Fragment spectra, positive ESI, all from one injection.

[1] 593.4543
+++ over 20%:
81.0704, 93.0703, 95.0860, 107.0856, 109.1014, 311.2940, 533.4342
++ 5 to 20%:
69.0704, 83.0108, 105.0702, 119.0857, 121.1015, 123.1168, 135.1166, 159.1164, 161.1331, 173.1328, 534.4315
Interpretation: By mass alone: 109.1014 C8H13+, 107.0856 C8H11+, 95.0860 C7H11+, 93.0703 C7H9+, 81.0704 C6H9+. Eluted at 512 s.

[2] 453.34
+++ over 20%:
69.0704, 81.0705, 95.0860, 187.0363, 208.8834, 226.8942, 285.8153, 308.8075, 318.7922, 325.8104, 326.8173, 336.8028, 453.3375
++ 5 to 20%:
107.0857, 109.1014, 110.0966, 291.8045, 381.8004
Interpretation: By mass alone: 110.0966 C7H12N+, 109.1014 C8H13+, 107.0857 C8H11+, 95.0860 C7H11+, 69.0704 C5H9+. Eluted at 634 s.

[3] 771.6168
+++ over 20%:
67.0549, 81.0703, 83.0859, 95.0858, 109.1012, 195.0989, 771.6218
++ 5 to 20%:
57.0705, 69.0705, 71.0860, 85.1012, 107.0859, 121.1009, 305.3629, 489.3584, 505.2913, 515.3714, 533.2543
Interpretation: By mass alone: 109.1012 C8H13+, 107.0859 C8H11+, 95.0858 C7H11+, 83.0859 C6H11+, 81.0703 C6H9+. Eluted at 618 s.

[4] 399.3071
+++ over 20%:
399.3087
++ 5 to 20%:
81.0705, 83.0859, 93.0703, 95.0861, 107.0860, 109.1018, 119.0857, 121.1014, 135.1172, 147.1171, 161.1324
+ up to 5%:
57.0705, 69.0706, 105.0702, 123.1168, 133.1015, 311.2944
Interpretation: By mass alone: 147.1171 C11H15+, 135.1172 C10H15+, 95.0861 C7H11+, 93.0703 C7H9+, 83.0859 C6H11+. Eluted at 529 s.

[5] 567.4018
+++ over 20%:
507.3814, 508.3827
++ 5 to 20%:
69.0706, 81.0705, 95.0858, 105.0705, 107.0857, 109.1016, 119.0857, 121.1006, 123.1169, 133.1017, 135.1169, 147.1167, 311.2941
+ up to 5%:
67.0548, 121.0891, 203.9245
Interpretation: By mass alone: 123.1169 C9H15+, 119.0857 C9H11+, 109.1016 C8H13+, 107.0857 C8H11+, 95.0858 C7H11+. Eluted at 617 s.

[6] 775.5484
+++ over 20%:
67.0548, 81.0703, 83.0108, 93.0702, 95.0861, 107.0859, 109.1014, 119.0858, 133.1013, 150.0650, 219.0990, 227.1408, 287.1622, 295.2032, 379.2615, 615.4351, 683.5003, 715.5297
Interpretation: By mass alone: 109.1014 C8H13+, 107.0859 C8H11+, 95.0861 C7H11+, 93.0702 C7H9+, 81.0703 C6H9+. Eluted at 501 s.

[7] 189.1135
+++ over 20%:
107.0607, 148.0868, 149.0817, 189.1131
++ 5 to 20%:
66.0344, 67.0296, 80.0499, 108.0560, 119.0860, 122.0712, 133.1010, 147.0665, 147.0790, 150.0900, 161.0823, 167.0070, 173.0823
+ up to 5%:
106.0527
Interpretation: By mass alone: 148.0868 C8H10N3+, 147.0665 C7H7N4+, 133.1010 C10H13+, 107.0607 C6H7N2+, 67.0296 C3H3N2+. Eluted at 555 s.

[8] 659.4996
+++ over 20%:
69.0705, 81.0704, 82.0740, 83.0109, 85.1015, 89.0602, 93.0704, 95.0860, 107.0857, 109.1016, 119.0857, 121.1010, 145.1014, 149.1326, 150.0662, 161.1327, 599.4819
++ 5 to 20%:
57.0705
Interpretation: By mass alone: 161.1327 C12H17+, 107.0857 C8H11+, 93.0704 C7H9+, 89.0602 C4H9O2+, 81.0704 C6H9+. Possible markers: 89.0602 (polyethylene glycol unit). Eluted at 563 s.

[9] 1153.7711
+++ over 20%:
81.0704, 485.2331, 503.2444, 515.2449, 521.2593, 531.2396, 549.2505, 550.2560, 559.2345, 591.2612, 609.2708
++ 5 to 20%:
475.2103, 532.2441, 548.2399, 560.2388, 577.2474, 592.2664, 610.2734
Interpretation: By mass alone: 81.0704 C6H9+. Eluted at 602 s.

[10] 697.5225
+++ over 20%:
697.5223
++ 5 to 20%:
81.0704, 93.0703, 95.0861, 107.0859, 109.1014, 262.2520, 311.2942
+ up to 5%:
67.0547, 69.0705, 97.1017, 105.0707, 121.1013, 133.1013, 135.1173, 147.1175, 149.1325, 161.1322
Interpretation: By mass alone: 109.1014 C8H13+, 107.0859 C8H11+, 95.0861 C7H11+, 93.0703 C7H9+, 81.0704 C6H9+. Eluted at 570 s.

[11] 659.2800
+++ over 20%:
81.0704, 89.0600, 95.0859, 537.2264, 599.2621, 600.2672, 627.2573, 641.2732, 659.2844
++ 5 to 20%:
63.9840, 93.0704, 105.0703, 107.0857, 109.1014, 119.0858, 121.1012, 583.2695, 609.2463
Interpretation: By mass alone: 107.0857 C8H11+, 95.0859 C7H11+, 93.0704 C7H9+, 89.0600 C4H9O2+, 81.0704 C6H9+. Possible markers: 89.0600 (polyethylene glycol unit). Eluted at 486 s.

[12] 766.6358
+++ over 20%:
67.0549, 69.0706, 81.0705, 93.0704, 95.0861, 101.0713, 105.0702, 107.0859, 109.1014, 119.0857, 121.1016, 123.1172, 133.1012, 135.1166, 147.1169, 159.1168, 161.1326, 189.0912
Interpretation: By mass alone: 147.1169 C11H15+, 109.1014 C8H13+, 107.0859 C8H11+, 95.0861 C7H11+, 93.0704 C7H9+. Eluted at 542 s.

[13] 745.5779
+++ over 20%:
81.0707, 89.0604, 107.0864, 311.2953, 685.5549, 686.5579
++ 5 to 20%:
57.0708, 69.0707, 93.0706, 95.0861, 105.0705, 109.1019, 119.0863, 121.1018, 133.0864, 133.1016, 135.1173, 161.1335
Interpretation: By mass alone: 135.1173 C10H15+, 133.1016 C10H13+, 133.0864 C6H13O3+, 105.0705 C8H9+, 95.0861 C7H11+. Eluted at 527 s.

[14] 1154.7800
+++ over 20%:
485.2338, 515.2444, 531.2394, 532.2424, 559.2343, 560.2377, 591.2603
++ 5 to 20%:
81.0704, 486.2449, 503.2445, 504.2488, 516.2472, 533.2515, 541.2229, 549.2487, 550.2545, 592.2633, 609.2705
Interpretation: By mass alone: 81.0704 C6H9+. Eluted at 532 s.

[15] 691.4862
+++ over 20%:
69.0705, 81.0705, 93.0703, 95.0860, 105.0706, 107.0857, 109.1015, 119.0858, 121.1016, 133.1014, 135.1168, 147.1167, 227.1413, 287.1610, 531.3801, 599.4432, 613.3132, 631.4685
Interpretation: By mass alone: 119.0858 C9H11+, 109.1015 C8H13+, 107.0857 C8H11+, 95.0860 C7H11+, 93.0703 C7H9+. Eluted at 512 s.

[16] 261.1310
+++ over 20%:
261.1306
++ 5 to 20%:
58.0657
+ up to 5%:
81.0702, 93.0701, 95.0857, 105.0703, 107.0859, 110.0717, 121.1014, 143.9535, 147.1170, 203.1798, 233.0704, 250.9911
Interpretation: By mass alone: 147.1170 C11H15+, 107.0859 C8H11+, 105.0703 C8H9+, 95.0857 C7H11+, 93.0701 C7H9+. Eluted at 652 s.

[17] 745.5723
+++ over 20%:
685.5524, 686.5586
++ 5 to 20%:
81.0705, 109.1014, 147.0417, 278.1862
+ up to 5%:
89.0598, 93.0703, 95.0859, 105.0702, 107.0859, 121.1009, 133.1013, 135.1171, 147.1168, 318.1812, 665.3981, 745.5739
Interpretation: By mass alone: 109.1014 C8H13+. Eluted at 580 s.

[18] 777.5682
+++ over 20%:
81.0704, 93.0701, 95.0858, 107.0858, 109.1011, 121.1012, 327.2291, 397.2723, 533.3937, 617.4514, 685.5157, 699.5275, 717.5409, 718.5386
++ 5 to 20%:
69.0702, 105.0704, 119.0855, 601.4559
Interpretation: By mass alone: 109.1011 C8H13+, 107.0858 C8H11+, 95.0858 C7H11+, 93.0701 C7H9+, 81.0704 C6H9+. Eluted at 491 s.

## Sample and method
Species: Euphorbiaceae
Acquired on: Q-Exactive Plus
Preparation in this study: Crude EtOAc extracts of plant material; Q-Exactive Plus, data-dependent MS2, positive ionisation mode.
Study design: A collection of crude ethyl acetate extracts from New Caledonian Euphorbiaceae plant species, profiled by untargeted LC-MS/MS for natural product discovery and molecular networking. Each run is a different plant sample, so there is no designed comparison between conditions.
Material: plant crude extract
Setting: New Caledonia
Method: Q-Exactive Plus, ddMS2, positive mode
Extract: ethyl acetate
Data set: New Caledonian Euphorbiaceae part1
Keywords: euphorbiaceae, new-caledonia
Accession: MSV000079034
